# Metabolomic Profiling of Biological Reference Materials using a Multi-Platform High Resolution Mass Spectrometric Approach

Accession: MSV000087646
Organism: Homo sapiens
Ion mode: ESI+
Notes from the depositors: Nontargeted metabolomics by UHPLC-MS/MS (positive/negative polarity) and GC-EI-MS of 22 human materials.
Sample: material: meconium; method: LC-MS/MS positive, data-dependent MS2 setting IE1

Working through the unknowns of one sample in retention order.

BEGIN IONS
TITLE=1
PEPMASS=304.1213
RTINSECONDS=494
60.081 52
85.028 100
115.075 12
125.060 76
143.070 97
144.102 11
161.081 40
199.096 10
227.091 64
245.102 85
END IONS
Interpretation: Ion formula probably C13H22NO5S+. (p = 0.79).
Peak assignments: 227.091 C11H15O5+ (C2H7NS lost) | 199.096 C10H15O4+ | 161.081 C7H13O4+ | 144.102 C7H14NO2+ | 143.070 C7H11O3+ | 125.060 C7H9O2+ | 115.075 C6H11O2+ | 85.028 C4H5O2+ | 60.081 C3H10N+

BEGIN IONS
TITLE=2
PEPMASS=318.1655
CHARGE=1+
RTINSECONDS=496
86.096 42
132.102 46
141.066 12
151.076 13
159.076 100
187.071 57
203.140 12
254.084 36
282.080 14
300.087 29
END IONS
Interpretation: Ion C13H24N3O6+, likely [M+H]+ of C13H23N3O6; structure open. (p = 0.80).
Possible structures for C13H23N3O6 [M+H]+ (probability): Asp-Ala-Ile, CCC(C)C(NC(=O)C(C)NC(=O)C(N)CC(=O)O)C(=O)O, p=0.14 | Gly-Glu-Leu, CC(C)CC(NC(=O)C(CCC(=O)O)NC(=O)CN)C(=O)O, p=0.09 | Ala-Asp-Ile, CCC(C)C(NC(=O)C(CC(=O)O)NC(=O)C(C)N)C(=O)O, p=0.08 | Asp-Ala-Leu, CC(C)CC(NC(=O)C(C)NC(=O)C(N)CC(=O)O)C(=O)O, p=0.06 | Ala-Asp-Leu, CC(C)CC(NC(=O)C(CC(=O)O)NC(=O)C(C)N)C(=O)O, p=0.06 | not listed, p=0.57
Peak assignments: 203.140 C9H19N2O3+ | 187.071 C7H11N2O4+ | 159.076 C6H11N2O3+ | 151.076 C9H11O2+ | 141.066 C6H9N2O2+ | 132.102 C6H14NO2+ | 86.096 C5H12N+

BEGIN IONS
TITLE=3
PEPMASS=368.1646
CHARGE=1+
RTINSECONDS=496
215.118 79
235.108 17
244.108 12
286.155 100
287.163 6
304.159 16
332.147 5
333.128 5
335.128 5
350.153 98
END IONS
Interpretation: Ion formula probably C15H28NO7S+. What was isolated is the M+2 isotope of that ion.

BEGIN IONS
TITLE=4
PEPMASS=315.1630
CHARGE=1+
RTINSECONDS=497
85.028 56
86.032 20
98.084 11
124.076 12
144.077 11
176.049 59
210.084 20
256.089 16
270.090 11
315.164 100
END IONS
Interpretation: Ion formula probably C15H24NO6+. What was isolated is the M+1 isotope of that ion.

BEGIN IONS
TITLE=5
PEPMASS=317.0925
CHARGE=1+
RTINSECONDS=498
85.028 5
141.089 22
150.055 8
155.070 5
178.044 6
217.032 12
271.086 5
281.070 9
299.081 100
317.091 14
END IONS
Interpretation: Losses from the precursor: H2O to 299.081. Ranked ion formulas (unconfirmed): C19H13N2O3+ (score 0.59, explains 57%). The first would be C19H12N2O3 as [M+H]+. Under C19H13N2O3+: main product ions: 299.081 C19H11N2O2+, 271.086 C18H11N2O+, 85.028 C4H5O2+.

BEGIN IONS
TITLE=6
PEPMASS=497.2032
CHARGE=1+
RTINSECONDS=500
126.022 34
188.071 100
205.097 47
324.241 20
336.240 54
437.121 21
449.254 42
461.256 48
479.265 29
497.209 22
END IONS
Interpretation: Unassigned.

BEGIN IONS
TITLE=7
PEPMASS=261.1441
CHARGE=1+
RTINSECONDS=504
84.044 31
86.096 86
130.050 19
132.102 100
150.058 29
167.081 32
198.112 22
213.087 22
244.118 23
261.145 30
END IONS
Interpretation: Ion C11H21N2O5+, likely [M+H]+ of C11H20N2O5; structure open. Class: Carboxylic acids and derivatives. A better scan would help confirm this. (p = 0.86).
Possible structures for C11H20N2O5 [M+H]+ (probability): gamma-Glutamylleucine, CC(C)CC(NC(=O)CCC(N)C(=O)O)C(=O)O, p=0.30 | gamma-Glu-Ile, CCC(C)C(NC(=O)CCC(N)C(=O)O)C(=O)O, p=0.12 | 2-[[(4S)-4-amino-4-carboxybutanoyl]amino]hexanoic acid, CCCCC(NC(=O)CCC(N)C(=O)O)C(=O)O, p=0.06 | not listed, p=0.52
Peak assignments: 261.145 precursor | 244.118 C11H18NO5+ (NH3 lost) | 213.087 C9H13N2O4+ (C2H8O lost) | 198.112 C10H16NO3+ (CH5NO2 lost) | 167.081 C8H11N2O2+ (C3H10O3 lost) | 132.102 C6H14NO2+ | 130.050 C5H8NO3+ | 86.096 C5H12N+ | 84.044 C4H6NO+

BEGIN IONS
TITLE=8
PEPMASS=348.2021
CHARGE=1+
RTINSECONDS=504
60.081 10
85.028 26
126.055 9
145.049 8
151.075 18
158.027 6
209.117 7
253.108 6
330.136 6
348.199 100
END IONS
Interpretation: Fragments with one fitting formula: 126.055 C6H8NO2+, 85.028 C4H5O2+, 60.081 C3H10N+. Ranked ion formulas (unconfirmed): C16H30NO7+ (score 0.26, explains 68%).

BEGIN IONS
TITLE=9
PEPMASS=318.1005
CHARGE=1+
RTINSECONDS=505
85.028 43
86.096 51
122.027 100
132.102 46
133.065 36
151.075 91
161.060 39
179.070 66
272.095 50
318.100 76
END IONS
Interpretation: Ion C13H20NO6S+, likely [M+H]+ of C13H19NO6S; structure open. (p = 0.88).
Possible structures for C13H19NO6S [M+H]+ (probability): NC(CSC(C=CCC=CCC(=O)O)CC(=O)O)C(=O)O (in silico), p=0.11 | NC(CSC(CC=CC(=O)O)CCC=CC(=O)O)C(=O)O, p=0.05 | not listed, p=0.84
Peak assignments: 318.100 precursor | 272.095 C12H18NO4S+ (CH2O2 lost) | 179.070 C10H11O3+ | 161.060 C10H9O2+ | 151.075 C9H11O2+ | 133.065 C9H9O+ | 132.102 C6H14NO2+ | 122.027 C3H8NO2S+ | 86.096 C5H12N+ | 85.028 C4H5O2+

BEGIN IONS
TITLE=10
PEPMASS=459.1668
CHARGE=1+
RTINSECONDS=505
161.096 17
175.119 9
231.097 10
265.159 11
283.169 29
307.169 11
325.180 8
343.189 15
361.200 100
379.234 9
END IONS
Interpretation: Ion C21H31O9S+, likely [M+H]+ of C21H30O9S; structure open. Class: Steroids and steroid derivatives. (p = 0.85).
Peak assignments: 361.200 C21H29O5+ (H2O4S lost) | 283.169 C19H23O2+ | 265.159 C19H21O+ | 161.096 C11H13O+

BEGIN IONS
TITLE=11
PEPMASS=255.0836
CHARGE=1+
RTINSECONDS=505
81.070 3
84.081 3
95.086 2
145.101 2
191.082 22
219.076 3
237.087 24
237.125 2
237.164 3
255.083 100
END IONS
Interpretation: Fragments with one fitting formula: 95.086 C7H11+, 84.081 C5H10N+, 81.070 C6H9+.

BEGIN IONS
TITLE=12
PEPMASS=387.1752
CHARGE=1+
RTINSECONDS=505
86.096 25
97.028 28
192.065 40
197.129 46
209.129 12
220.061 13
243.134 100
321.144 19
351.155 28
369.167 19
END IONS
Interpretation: Ion formula probably C17H27N2O8+. (p = 0.64).
Peak assignments: 369.167 C17H25N2O7+ (H2O lost) | 351.155 C17H23N2O6+ (2 H2O lost) | 321.144 C16H21N2O5+ (CH6O3 lost) | 243.134 C11H19N2O4+ | 209.129 C11H17N2O2+ | 197.129 C10H17N2O2+ | 192.065 C10H10NO3+ | 97.028 C5H5O2+ | 86.096 C5H12N+

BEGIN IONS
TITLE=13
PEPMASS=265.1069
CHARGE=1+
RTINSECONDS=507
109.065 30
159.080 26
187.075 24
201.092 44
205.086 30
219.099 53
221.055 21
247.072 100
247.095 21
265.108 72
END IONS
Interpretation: Losses from the precursor: C2H4O2 to 205.086, CH2O2 + H2O to 201.092. Fragments with one fitting formula: 109.065 C7H9O+.

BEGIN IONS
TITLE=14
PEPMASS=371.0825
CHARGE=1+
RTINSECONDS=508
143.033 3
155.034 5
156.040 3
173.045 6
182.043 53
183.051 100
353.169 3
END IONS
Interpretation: Fragments with one fitting formula: 173.045 C7H9O5+, 155.034 C7H7O4+. Ranked ion formulas (unconfirmed): C13H15N4O9+ (score 0.13, explains 88%).

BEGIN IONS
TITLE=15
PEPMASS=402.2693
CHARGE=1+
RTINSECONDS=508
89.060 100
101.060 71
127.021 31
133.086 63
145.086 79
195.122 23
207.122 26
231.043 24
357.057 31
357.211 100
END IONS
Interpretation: Losses from the precursor: C2H7N to 357.211. Fragments with one fitting formula: 145.086 C7H13O3+, 133.086 C6H13O3+, 101.060 C5H9O2+, 89.060 C4H9O2+.

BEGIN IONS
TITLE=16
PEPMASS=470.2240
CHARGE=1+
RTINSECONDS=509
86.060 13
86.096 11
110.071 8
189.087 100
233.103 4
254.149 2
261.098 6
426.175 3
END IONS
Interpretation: Fragments with one fitting formula: 110.071 C5H8N3+, 86.096 C5H12N+, 86.060 C4H8NO+. Ranked ion formulas (unconfirmed): C20H32N5O8+ (score 0.37, explains 100%).

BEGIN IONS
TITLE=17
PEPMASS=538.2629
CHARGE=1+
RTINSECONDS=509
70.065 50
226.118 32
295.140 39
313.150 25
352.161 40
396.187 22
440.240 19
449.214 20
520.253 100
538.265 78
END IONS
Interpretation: Losses from the precursor: H2O to 520.253. Fragments with one fitting formula: 70.065 C4H8N+.

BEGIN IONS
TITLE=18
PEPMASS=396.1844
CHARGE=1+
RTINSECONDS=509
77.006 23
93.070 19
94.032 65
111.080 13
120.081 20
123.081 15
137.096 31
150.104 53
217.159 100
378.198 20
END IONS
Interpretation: Fragments with one fitting formula: 137.096 C9H13O+, 123.081 C8H11O+, 120.081 C8H10N+, 111.080 C7H11O+, 93.070 C7H9+. Ranked ion formulas (unconfirmed): C20H30NO5S+ (score 0.09, explains 77%).

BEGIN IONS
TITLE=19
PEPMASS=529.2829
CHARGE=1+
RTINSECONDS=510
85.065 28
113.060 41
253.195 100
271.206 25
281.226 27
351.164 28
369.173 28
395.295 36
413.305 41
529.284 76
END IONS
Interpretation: Ion formula probably C27H45O8S+. (p = 0.58).
Peak assignments: 529.284 precursor | 369.173 C19H29O5S+ | 351.164 C19H27O4S+ | 281.226 C21H29+ | 271.206 C19H27O+ | 253.195 C19H25+ | 113.060 C6H9O2+ | 85.065 C5H9O+

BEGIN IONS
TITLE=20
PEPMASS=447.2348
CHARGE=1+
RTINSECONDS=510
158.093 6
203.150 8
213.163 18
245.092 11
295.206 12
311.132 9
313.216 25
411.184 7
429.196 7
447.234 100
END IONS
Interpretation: Not annotated.

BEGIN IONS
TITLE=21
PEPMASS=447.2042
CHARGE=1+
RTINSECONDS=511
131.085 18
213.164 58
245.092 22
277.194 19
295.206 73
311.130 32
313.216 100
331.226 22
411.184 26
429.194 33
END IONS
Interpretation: Losses from the precursor: H2O to 429.194, 2 H2O to 411.184. Fragments with one fitting formula: 131.085 C10H11+. Ranked ion formulas (unconfirmed): C23H32N2O5P+ (score 0.11, explains 92%).

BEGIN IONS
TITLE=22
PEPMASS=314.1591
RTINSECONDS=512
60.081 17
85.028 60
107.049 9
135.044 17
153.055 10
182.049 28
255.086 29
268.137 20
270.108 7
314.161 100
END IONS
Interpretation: Ion C15H24NO6+, likely [M+H]+ of C15H23NO6; structure open. (p = 0.81).
Peak assignments: 314.161 precursor | 255.086 C12H15O6+ (C3H9N lost) | 153.055 C8H9O3+ | 135.044 C8H7O2+ | 107.049 C7H7O+ | 85.028 C4H5O2+ | 60.081 C3H10N+

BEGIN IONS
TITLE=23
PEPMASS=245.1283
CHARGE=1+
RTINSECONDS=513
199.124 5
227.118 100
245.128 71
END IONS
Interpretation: Ion C14H17N2O2+, likely [M+H]+ of C14H16N2O2; structure open. (p = 0.72).
Peak assignments: 245.128 precursor | 227.118 C14H15N2O+ (H2O lost) | 199.124 C13H15N2+ (CH2O2 lost)

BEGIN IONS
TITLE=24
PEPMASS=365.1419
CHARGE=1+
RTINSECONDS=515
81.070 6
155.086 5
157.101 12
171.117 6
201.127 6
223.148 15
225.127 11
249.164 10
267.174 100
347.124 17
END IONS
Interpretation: Ion formula probably C14H22N4NaO6+. Another ion of the same compound would help confirm this. Some main peaks are unassigned, so the spectrum may be mixed.

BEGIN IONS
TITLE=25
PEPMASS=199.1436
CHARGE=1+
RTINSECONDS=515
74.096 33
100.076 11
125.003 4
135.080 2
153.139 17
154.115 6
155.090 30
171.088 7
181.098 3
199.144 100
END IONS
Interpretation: Ion formula probably C10H19N2O2+. (p = 0.59).
Peak assignments: 199.144 precursor | 153.139 C9H17N2+ (CH2O2 lost) | 135.080 C9H11O+ (CH8N2O lost) | 100.076 C5H10NO+ (C5H9NO lost) | 74.096 C4H12N+

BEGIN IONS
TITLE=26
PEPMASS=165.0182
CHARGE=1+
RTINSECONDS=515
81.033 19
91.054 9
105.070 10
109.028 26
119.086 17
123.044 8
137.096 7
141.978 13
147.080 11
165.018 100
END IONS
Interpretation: Ion formula C8H5O4+; adduct and structure open.

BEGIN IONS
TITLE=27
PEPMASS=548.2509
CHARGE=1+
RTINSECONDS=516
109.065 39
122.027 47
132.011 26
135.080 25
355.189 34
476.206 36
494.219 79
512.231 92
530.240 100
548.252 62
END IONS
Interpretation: Ion C25H42NO10S+, likely [M+H]+ of C25H41NO10S; structure open. (p = 0.78).
Peak assignments: 548.252 precursor | 530.240 C25H40NO9S+ (H2O lost) | 512.231 C25H38NO8S+ (2 H2O lost) | 494.219 C25H36NO7S+ (3 H2O lost) | 476.206 C22H36O9S+• | 135.080 C9H11O+ | 132.011 C4H6NO2S+ | 122.027 C3H8NO2S+ | 109.065 C7H9O+

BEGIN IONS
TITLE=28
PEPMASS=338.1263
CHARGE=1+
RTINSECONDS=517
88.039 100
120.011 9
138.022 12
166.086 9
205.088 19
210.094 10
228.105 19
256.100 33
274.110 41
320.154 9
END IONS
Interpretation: Ion formula probably C13H24NO7S+. Another ion of the same compound would help confirm this. (p = 0.68).
Peak assignments: 274.110 C12H20NO4S+ (CH2O2 + H2O lost) | 256.100 C12H18NO3S+ (CH6O4 lost) | 228.105 C11H18NO2S+ | 210.094 C11H16NOS+ | 205.088 C9H17O3S+ | 166.086 C9H12NO2+ | 138.022 C3H8NO3S+ | 120.011 C3H6NO2S+ | 88.039 C3H6NO2+

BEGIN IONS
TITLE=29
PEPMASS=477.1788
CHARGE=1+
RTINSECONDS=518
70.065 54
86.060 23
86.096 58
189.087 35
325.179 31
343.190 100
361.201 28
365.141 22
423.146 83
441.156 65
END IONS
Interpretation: Fragments with one fitting formula: 86.096 C5H12N+, 86.060 C4H8NO+, 70.065 C4H8N+.

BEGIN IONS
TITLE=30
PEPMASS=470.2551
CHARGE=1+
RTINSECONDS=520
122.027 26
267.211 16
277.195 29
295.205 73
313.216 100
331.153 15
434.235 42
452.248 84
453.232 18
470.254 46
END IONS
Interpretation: Losses from the precursor: 2 H2O to 434.235. Ranked ion formulas (unconfirmed): C24H40NO6S+ (score 0.54, explains 93%); C27H37ClN3O2+ (score 0.11, explains 84%). Under C24H40NO6S+: peaks explained: 453.232 C24H37O6S+, 452.248 C24H38NO5S+, 434.235 C24H36NO4S+, 313.216 C21H29O2+, 295.205 C21H27O+, 277.195 C21H25+, 267.211 C20H27+, 122.027 C3H8NO2S+.

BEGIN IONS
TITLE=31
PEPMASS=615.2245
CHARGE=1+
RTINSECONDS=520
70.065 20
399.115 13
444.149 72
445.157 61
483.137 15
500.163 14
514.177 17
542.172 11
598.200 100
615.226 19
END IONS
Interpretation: Ion formula probably C24H43N2O12S2+. Another ion of the same compound would help confirm this. (p = 0.64).
Peak assignments: 615.226 precursor | 598.200 C24H40NO12S2+ (NH3 lost) | 542.172 C21H36NO11S2+ (C3H7NO lost) | 514.177 C20H36NO10S2+ | 500.163 C19H34NO10S2+ | 483.137 C22H29NO7S2+• | 445.157 C17H33O9S2+ | 399.115 C15H27O8S2+ | 70.065 C4H8N+

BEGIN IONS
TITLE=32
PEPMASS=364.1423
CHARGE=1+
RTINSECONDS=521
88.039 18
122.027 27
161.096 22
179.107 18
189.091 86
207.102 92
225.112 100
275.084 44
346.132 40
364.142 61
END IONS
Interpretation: Ion formula probably C15H26NO7S+. (p = 0.59).
Peak assignments: 364.142 precursor | 346.132 C15H24NO6S+ (H2O lost) | 225.112 C12H17O4+ | 207.102 C12H15O3+ | 189.091 C12H13O2+ | 179.107 C11H15O2+ | 161.096 C11H13O+ | 122.027 C3H8NO2S+ | 88.039 C3H6NO2+

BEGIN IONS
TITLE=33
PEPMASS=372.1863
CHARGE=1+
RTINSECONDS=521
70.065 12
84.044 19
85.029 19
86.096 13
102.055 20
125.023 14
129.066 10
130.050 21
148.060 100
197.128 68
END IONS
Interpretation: Fragments with one fitting formula: 148.060 C5H10NO4+, 130.050 C5H8NO3+, 129.066 C5H9N2O2+, 125.023 C6H5O3+, 102.055 C4H8NO2+, 86.096 C5H12N+, 85.029 C4H5O2+, 84.044 C4H6NO+, 70.065 C4H8N+.

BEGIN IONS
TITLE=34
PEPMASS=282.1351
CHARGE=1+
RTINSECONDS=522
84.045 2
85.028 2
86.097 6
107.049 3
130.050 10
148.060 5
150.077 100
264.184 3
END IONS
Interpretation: Fragments with one fitting formula: 150.077 C6H8N5+, 130.050 C5H8NO3+, 86.097 C5H12N+. Ranked ion formulas (unconfirmed): C15H16N5O+ (score 0.11, explains 44%).
